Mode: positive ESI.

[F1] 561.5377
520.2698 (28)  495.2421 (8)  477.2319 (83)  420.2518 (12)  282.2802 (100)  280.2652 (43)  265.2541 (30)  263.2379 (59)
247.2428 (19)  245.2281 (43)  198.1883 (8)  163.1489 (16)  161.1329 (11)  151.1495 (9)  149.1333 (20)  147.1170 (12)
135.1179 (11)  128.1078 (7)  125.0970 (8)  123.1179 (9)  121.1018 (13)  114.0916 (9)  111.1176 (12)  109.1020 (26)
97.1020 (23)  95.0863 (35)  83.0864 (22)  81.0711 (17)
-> Small ions: 163.1489 C12H19+, 151.1495 C11H19+, 149.1333 C11H17+, 135.1179 C10H15+, 128.1078 C7H14NO+, 125.0970 C8H13O+, 123.1179 C9H15+, 111.1176 C8H15+, 109.1020 C8H13+, 97.1020 C7H13+, 95.0863 C7H11+, 83.0864 C6H11+, 81.0711 C6H9+. Formula: undetermined. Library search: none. Retention time: 3.1 min. Energy setting: 25.

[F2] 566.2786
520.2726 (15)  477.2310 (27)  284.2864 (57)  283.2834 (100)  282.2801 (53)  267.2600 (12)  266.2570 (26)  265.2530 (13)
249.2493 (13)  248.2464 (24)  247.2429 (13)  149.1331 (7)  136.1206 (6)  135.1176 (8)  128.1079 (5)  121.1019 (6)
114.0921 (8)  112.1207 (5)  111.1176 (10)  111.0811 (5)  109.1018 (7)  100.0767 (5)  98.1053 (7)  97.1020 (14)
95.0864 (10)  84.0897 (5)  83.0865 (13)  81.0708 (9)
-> Small ions: 149.1331 C11H17+, 135.1176 C10H15+, 128.1079 C7H14NO+, 114.0921 C6H12NO+, 111.1176 C8H15+, 109.1018 C8H13+, 97.1020 C7H13+, 95.0864 C7H11+, 83.0865 C6H11+, 81.0708 C6H9+. Formula: undetermined. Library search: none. The spectrum may be mixed. Retention time: 3.1 min. Energy setting: 25.

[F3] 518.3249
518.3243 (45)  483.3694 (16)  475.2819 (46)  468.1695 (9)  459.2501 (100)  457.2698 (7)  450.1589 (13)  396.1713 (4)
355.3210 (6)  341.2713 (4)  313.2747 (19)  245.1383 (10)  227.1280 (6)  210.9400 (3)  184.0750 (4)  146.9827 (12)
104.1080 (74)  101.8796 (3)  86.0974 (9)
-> A weak lead: LPC 16:0, C24H50NO7P, [M+Na]+. Retention time: 3.6 min. Energy setting: 25.

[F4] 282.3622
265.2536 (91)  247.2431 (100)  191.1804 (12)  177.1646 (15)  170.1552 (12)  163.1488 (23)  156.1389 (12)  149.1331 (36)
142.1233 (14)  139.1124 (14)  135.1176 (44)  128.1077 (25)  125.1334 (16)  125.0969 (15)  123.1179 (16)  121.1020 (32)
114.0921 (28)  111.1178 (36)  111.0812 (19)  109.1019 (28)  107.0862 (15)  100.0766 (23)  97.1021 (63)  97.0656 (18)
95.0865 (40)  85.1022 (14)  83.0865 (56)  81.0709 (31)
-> Small ions: 81.0709 C6H9+. Formula: undetermined. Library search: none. The spectrum may be mixed. Retention time: 3.2 min. Energy setting: 25.

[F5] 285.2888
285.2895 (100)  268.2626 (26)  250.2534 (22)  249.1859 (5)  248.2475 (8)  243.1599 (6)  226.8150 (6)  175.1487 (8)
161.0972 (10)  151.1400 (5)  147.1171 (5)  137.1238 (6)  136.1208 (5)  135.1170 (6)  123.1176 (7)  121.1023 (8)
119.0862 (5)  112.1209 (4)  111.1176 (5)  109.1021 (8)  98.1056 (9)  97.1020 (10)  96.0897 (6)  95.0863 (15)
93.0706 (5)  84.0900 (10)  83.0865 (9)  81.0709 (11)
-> Mass differences fit NH3 to 268.2626, H2O + NH3 to 250.2534. Small ions: 111.1176 C8H15+, 83.0865 C6H11+, 81.0709 C6H9+. Formula: undetermined. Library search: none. Retention time: 3.2 min. Energy setting: 25.

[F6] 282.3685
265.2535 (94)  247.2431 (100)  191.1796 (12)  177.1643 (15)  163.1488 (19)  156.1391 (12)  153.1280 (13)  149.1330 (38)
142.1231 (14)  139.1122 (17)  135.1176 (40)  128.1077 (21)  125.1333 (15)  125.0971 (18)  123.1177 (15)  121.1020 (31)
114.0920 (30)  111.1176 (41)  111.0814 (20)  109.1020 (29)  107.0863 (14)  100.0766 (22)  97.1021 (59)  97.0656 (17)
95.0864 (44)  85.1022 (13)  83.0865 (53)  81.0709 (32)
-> Small ions: 81.0709 C6H9+. Formula: undetermined. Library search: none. The spectrum may be mixed. Retention time: 3.2 min. Energy setting: 25.

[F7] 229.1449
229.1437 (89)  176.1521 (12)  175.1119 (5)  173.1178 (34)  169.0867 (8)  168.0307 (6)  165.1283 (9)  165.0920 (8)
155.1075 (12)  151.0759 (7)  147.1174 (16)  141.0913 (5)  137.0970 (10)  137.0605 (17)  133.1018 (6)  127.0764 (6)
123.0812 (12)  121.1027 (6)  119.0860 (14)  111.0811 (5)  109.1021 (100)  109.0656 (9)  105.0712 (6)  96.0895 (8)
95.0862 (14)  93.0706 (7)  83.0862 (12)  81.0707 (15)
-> Mass differences fit C6H10O4 to 83.0862. Small ions: 137.0970 C9H13O+, 127.0764 C7H11O2+, 123.0812 C8H11O+, 109.1021 C8H13+, 109.0656 C7H9O+, 95.0862 C7H11+, 93.0706 C7H9+, 83.0862 C6H11+, 81.0707 C6H9+. Formula: undetermined. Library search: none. Retention time: 3.8 min. Energy setting: 25.

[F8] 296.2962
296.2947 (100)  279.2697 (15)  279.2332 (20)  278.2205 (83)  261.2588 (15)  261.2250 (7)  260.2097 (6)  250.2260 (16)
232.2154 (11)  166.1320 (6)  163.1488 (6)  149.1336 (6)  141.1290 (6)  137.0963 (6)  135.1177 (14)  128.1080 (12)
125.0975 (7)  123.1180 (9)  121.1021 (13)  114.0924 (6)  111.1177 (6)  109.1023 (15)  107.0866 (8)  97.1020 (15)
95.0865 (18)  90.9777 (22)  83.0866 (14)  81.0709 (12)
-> Small ions: 141.1290 C9H17O+, 128.1080 C7H14NO+, 125.0975 C8H13O+, 123.1180 C9H15+, 114.0924 C6H12NO+, 111.1177 C8H15+, 109.1023 C8H13+, 97.1020 C7H13+, 95.0865 C7H11+, 83.0866 C6H11+, 81.0709 C6H9+. Formula: undetermined. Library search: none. The spectrum may be mixed. Retention time: 3.8 min. Energy setting: 25.

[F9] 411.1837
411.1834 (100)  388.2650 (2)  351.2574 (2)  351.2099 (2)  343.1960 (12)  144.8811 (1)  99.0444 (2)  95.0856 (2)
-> Candidate ion formulas, none certain: C24H28ClN2O2+, score 0.08. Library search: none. Retention time: 3.3 min. Energy setting: 25.

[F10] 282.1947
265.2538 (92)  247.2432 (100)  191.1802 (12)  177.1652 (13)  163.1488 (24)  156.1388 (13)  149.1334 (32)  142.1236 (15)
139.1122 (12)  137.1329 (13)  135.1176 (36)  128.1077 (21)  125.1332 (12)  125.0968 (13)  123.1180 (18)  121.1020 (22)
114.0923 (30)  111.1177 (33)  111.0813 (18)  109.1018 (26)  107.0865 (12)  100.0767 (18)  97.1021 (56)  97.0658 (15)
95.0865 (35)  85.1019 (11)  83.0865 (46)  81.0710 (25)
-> Small ions: 163.1488 C12H19+, 149.1334 C11H17+, 135.1176 C10H15+, 125.1332 C9H17+, 123.1180 C9H15+, 111.1177 C8H15+, 109.1018 C8H13+, 107.0865 C8H11+, 97.1021 C7H13+, 95.0865 C7H11+, 85.1019 C6H13+, 83.0865 C6H11+, 81.0710 C6H9+. Formula: undetermined. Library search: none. The spectrum may be mixed. Retention time: 3.2 min. Energy setting: 25.

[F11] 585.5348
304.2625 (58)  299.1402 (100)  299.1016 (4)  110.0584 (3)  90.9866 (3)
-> Composition C36H70N2NaO2+; not identified further. This ion alone may not settle the call. Retention time: 3.2 min. Energy setting: 25.

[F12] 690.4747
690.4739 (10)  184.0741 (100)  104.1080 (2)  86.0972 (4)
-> A weak lead: PS 30:0, C36H70NO10P, [M+H-H2O]+. Retention time: 3.2 min. Energy setting: 25.
Assigned peaks: 184.0741 C5H15NO4P+; 690.4739 precursor

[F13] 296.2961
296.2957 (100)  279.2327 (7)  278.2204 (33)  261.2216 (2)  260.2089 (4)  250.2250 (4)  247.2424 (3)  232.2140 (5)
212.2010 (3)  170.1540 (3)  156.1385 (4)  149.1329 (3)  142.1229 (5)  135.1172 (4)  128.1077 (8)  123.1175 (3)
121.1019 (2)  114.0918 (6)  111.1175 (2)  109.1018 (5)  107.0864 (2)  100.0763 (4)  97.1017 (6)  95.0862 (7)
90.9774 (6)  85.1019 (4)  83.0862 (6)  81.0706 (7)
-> Tentative composition C19H38NO+. Retention time: 3.4 min. Energy setting: 25.
Assigned peaks: 81.0706 C6H9+; 83.0862 C6H11+; 85.1019 C6H13+; 95.0862 C7H11+; 97.1017 C7H13+; 100.0763 C5H10NO+; 107.0864 C8H11+; 109.1018 C8H13+; 111.1175 C8H15+; 114.0918 C6H12NO+; 123.1175 C9H15+; 128.1077 C7H14NO+; 135.1172 C10H15+; 142.1229 C8H16NO+; 149.1329 C11H17+; 296.2957 precursor

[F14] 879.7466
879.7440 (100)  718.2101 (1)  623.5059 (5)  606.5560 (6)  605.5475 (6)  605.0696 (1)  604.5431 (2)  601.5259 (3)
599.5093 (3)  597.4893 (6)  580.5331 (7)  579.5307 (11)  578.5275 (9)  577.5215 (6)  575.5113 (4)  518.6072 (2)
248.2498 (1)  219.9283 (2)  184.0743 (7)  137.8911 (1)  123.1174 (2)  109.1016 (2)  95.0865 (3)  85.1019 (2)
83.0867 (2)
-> Small ions: 123.1174 C9H15+, 109.1016 C8H13+, 95.0865 C7H11+, 85.1019 C6H13+, 83.0867 C6H11+. Formula: undetermined. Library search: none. Retention time: 3.5 min. Energy setting: 25.

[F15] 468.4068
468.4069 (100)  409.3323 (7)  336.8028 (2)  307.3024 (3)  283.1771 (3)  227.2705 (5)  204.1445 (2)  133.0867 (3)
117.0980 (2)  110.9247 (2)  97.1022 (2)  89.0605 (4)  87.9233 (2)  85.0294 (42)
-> Tentative composition C28H54NO4+. Class: Fatty Acyls. Retention time: 3.2 min. Energy setting: 25.
Assigned peaks: 85.0294 C4H5O2+; 97.1022 C7H13+; 307.3024 C21H39O+; 468.4069 precursor

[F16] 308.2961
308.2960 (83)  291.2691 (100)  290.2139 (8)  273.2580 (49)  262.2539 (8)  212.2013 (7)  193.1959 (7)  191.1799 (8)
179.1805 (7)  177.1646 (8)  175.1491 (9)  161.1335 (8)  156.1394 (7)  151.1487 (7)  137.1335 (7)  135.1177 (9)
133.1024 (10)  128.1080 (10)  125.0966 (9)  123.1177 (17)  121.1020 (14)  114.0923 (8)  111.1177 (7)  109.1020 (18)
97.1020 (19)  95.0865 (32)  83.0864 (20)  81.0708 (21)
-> Composition C20H38NO+; not identified further. Retention time: 3.6 min. Energy setting: 25.
Assigned peaks: 81.0708 C6H9+; 83.0864 C6H11+; 95.0865 C7H11+; 97.1020 C7H13+; 109.1020 C8H13+; 111.1177 C8H15+; 114.0923 C6H12NO+; 123.1177 C9H15+; 125.0966 C8H13O+; 128.1080 C7H14NO+; 133.1024 C10H13+; 135.1177 C10H15+; 137.1335 C10H17+; 151.1487 C11H19+; 156.1394 C9H18NO+; 161.1335 C12H17+; 177.1646 C13H21+; 179.1805 C13H23+; 193.1959 C14H25+; 308.2960 precursor

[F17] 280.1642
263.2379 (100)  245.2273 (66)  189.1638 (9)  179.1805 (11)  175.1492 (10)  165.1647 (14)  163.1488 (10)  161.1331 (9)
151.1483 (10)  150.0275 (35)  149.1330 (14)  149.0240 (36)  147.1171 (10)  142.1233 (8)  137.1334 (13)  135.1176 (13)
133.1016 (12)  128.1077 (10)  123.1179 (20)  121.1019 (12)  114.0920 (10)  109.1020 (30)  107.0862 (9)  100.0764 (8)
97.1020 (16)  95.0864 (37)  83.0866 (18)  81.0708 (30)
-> Likely formula C16H22O4 ([M+H]+, ion C16H23O4+). What was isolated is the M+1 isotope of that ion. The spectrum may be mixed. Retention time: 3.8 min. Energy setting: 25.

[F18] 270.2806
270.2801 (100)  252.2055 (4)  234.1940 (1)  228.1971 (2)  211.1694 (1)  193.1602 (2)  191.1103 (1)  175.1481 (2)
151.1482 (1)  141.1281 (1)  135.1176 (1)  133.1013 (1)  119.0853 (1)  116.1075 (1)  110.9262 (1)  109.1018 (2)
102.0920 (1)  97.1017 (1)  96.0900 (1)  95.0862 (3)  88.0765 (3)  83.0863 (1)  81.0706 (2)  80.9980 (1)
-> Tentative composition C17H36NO+. This spectrum alone may not be enough to confirm it. Retention time: 3.6 min. Energy setting: 25.

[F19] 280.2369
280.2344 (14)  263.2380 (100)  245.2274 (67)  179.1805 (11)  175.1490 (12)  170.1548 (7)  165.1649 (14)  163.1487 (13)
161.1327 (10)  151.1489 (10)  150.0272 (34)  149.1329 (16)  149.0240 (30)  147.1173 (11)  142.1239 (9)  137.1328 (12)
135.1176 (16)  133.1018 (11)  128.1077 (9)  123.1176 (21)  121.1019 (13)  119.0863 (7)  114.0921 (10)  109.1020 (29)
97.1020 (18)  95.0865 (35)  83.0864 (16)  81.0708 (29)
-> Small ions: 142.1239 C8H16NO+, 114.0921 C6H12NO+, 97.1020 C7H13+, 83.0864 C6H11+. Formula: undetermined. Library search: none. The spectrum may be mixed. Retention time: 3.9 min. Energy setting: 25.

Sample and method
Instrument: Thermo Q Exactive Plus Orbitrap
Run type: pooled QC
Method: positive mode, reversed phase C18
This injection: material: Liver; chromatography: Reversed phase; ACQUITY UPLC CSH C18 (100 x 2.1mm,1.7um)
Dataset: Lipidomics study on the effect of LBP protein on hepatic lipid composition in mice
